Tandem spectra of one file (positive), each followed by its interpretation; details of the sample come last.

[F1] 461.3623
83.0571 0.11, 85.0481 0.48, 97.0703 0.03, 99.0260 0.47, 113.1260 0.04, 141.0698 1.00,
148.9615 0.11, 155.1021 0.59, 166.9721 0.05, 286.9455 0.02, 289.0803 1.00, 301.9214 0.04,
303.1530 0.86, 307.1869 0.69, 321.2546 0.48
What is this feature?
The ion is C29H49O4+. This scan alone may not settle the call. Some main peaks are unassigned, so the spectrum may be mixed. RT = 48.2 min

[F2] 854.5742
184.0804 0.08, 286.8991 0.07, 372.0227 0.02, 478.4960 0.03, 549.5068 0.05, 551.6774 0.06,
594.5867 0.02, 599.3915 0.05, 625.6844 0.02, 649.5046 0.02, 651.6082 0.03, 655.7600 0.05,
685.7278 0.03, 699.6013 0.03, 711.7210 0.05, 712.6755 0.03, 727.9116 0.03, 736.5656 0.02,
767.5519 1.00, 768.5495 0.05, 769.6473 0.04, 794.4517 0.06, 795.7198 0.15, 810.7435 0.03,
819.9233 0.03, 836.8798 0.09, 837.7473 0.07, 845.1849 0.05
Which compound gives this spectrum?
Ion formula probably C43H85NO13P+. This scan alone may not settle the call. RT = 48.3 min

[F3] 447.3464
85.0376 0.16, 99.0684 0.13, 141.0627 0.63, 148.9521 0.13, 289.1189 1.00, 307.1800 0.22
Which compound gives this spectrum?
Ion formula probably C28H47O4+. This scan alone may not settle the call. Some main peaks are unassigned, so the spectrum may be mixed. RT = 48.3 min

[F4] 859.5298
265.0027 0.02, 283.0091 1.00 [C11H7O9+], 577.5969 0.38, 599.6411 0.29, 617.7099 0.07
What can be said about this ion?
Tentatively the lipid PI 34:1 (C43H81O13P, [M+Na]+). RT = 48.3 min

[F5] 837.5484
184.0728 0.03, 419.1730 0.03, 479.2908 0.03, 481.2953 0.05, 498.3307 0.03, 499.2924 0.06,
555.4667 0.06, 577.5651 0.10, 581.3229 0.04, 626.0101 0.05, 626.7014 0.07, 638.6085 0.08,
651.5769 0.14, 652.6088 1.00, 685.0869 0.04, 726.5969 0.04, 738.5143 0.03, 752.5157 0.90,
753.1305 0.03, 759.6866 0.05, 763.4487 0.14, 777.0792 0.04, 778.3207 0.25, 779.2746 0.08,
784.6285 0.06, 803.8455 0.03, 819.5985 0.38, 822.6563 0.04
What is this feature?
Ion formula probably C43H82O13P+. Another ion of the same compound would help confirm this. Some main peaks are unassigned, so the spectrum may be mixed. RT = 48.3 min

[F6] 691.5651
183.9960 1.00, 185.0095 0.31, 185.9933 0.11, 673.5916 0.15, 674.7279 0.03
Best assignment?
Reads as inorganic or metal-containing ion. This scan alone may not settle the call. RT = 48.4 min

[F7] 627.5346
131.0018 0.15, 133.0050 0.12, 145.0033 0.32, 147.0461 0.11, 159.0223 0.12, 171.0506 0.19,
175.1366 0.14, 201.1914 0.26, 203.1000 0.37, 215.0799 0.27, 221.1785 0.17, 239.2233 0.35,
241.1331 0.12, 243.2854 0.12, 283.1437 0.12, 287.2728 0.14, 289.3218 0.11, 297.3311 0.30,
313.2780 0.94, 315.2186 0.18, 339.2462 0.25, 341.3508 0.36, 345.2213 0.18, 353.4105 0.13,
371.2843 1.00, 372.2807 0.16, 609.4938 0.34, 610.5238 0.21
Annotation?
The ion is C41H71O4+. This scan alone may not settle the call. Some main peaks are unassigned, so the spectrum may be mixed. RT = 48.5 min

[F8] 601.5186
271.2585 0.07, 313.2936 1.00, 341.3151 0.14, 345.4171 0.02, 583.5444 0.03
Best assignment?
The ion is C39H69O4+. This scan alone may not settle the call. Some main peaks are unassigned, so the spectrum may be mixed. RT = 48.5 min

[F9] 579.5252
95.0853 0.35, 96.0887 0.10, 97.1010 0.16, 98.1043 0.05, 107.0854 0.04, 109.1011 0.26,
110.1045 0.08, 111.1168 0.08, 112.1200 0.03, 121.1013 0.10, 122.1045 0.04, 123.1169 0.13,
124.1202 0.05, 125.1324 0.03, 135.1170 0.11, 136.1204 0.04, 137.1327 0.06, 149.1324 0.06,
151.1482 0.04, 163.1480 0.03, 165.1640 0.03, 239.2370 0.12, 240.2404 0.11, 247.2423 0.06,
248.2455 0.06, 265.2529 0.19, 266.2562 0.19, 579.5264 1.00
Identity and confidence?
By mass alone: 165.1640 C12H21+, 163.1480 C12H19+, 151.1482 C11H19+, 149.1324 C11H17+, 137.1327 C10H17+, 135.1170 C10H15+, 125.1324 C9H17+, 123.1169 C9H15+, 121.1013 C9H13+, 111.1168 C8H15+, 109.1011 C8H13+, 107.0854 C8H11+, 97.1010 C7H13+, 95.0853 C7H11+. No formula scored well. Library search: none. RT = 48.5 min

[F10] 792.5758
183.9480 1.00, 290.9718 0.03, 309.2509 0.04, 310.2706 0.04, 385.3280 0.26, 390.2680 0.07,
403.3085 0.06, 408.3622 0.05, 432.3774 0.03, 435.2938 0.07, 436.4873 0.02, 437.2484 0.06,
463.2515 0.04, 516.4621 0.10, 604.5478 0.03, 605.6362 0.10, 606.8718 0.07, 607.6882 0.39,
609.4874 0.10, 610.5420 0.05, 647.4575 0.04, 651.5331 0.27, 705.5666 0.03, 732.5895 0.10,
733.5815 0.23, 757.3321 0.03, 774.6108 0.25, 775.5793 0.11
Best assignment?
Ion formula probably C42H83NO10P+. This scan alone may not settle the call. RT = 48.6 min

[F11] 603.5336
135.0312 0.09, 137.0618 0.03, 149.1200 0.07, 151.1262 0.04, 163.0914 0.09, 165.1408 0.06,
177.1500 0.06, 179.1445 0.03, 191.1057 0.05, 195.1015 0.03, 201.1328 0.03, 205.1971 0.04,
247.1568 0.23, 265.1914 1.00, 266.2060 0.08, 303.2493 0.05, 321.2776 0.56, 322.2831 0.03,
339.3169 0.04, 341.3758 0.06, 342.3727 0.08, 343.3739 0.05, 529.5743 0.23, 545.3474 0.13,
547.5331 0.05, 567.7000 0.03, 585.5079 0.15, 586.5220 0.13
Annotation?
The ion is C39H71O4+. This scan alone may not settle the call. RT = 48.9 min

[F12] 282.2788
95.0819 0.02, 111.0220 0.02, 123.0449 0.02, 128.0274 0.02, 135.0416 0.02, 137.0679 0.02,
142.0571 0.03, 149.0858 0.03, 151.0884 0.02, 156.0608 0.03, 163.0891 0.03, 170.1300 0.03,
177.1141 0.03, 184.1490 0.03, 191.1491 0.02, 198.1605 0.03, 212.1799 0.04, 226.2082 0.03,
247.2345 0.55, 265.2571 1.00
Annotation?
Ion formula probably C18H36NO+. Some main peaks are unassigned, so the spectrum may be mixed. RT = 49.0 min

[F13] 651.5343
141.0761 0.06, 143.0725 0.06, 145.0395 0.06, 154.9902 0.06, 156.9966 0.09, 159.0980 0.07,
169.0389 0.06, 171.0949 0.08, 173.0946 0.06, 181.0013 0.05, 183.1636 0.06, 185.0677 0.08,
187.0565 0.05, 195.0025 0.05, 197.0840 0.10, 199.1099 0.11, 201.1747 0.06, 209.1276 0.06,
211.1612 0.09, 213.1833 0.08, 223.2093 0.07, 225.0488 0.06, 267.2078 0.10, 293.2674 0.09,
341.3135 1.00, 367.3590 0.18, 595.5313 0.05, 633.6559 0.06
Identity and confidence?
The ion is C43H71O4+. This scan alone may not settle the call. RT = 49.0 min

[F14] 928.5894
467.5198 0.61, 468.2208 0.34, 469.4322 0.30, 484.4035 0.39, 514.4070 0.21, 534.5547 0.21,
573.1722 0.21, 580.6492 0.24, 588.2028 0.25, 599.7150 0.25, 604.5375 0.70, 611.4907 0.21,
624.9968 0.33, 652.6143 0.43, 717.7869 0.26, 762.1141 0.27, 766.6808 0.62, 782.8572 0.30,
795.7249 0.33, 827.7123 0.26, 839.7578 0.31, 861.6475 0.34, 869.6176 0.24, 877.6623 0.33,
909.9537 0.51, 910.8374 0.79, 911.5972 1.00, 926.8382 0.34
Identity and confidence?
Ion formula probably C49H87NO13P+. This scan alone may not settle the call. RT = 49.0 min

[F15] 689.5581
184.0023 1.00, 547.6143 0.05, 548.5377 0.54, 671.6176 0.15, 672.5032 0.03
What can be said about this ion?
The ion is C38H78N2O6P+. RT = 49.1 min

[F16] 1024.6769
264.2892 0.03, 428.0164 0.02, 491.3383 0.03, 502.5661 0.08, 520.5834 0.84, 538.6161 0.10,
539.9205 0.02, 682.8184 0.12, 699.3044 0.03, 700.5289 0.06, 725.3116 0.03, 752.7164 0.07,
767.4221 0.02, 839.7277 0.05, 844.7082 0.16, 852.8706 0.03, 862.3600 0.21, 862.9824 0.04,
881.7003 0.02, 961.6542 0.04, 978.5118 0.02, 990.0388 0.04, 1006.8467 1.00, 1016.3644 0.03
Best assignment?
Ion formula probably C52H98NO18+. This scan alone may not settle the call. Some main peaks are unassigned, so the spectrum may be mixed. RT = 49.1 min

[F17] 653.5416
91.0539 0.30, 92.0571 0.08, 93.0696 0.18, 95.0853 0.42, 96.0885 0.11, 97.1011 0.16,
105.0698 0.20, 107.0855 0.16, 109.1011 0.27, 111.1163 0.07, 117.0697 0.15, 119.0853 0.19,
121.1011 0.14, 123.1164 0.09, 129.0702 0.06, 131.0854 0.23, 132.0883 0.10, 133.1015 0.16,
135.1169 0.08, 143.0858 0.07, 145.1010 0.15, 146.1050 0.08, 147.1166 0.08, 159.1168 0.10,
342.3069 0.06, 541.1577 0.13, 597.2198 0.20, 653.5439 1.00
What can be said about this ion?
By mass alone: 159.1168 C12H15+, 147.1166 C11H15+, 145.1010 C11H13+, 143.0858 C11H11+, 135.1169 C10H15+, 133.1015 C10H13+, 131.0854 C10H11+, 129.0702 C10H9+, 123.1164 C9H15+, 121.1011 C9H13+, 119.0853 C9H11+, 117.0697 C9H9+, 111.1163 C8H15+, 109.1011 C8H13+, 107.0855 C8H11+, 105.0698 C8H9+, 97.1011 C7H13+, 95.0853 C7H11+, 93.0696 C7H9+, 91.0539 C7H7+. Ranked ion formulas (unconfirmed): C43H74O2P+ (79% of fragment height). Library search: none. RT = 49.4 min

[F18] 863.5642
393.1974 0.02, 495.5313 0.03, 521.6521 0.05, 536.5193 0.02, 537.4197 0.03, 554.1494 0.05,
564.3523 0.05, 581.4238 0.15, 603.5713 0.42 [C40H75O3+], 607.4357 0.03, 651.6418 0.15, 652.5688 1.00,
661.8654 0.02, 677.5290 0.03, 678.6432 0.04, 731.9517 0.02, 749.6379 0.02, 752.6445 0.03,
771.6003 0.05 [C44H83O10+ loss of CHO3P], 778.6788 0.03, 787.6672 0.02, 789.9129 0.05, 801.8083 0.04, 803.7104 0.06,
805.5919 0.05, 844.8118 0.02, 845.7469 0.21, 846.6526 0.04
What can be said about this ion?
Ion formula probably C45H84O13P+. This scan alone may not settle the call. RT = 49.4 min

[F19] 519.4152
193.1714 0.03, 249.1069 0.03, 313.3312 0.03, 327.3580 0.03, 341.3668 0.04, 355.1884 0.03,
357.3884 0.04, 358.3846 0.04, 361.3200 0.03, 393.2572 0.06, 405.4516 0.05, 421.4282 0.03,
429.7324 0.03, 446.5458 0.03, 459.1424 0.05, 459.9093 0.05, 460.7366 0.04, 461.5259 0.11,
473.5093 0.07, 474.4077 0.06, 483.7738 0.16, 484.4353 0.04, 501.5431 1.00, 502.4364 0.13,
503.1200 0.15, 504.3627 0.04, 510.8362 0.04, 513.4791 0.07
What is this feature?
Ion formula probably C31H55N2O4+. This scan alone may not settle the call. RT = 49.5 min

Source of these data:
Organism or sample type: Homo sapiens
Mass spectrometer: LTQ Orbitrap Velos
Sample metadata: material: Calu-3 2B4 cells; time: 3 hours; method: lipidomics, positive mode; treatment: MERS-CoV delta4b mutant infection
Data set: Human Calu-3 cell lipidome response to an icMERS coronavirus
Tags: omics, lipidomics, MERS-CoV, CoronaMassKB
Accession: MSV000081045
